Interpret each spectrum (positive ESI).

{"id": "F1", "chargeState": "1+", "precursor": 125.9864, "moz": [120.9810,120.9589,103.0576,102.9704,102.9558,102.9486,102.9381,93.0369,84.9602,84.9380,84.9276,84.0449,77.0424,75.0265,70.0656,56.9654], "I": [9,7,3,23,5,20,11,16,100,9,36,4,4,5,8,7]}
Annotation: Reads as inorganic or metal-containing ion. Confidence 0.65. Retention 14.8 min.

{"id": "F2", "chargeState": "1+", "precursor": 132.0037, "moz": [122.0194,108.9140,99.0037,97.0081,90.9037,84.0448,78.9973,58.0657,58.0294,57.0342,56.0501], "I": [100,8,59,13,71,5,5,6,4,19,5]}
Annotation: Reads as magnesium adduct ion (MgC4H5O2Na+). Confidence 0.51. Retention 14.9 min.

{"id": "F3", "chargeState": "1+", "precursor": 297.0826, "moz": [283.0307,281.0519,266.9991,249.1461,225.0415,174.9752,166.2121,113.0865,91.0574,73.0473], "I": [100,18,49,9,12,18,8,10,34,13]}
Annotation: Reads as iron adduct ion (FeC10H25O4S+). Confidence 0.68. Retention 14.8 min.

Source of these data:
Organism: Synechococcus elongatus
Mass spectrometer: Q Exactive HF
Preparation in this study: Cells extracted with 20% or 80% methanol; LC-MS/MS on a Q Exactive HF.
Strain: PCC 7942
Genotype: wild type
Extract: 20% methanol
Title: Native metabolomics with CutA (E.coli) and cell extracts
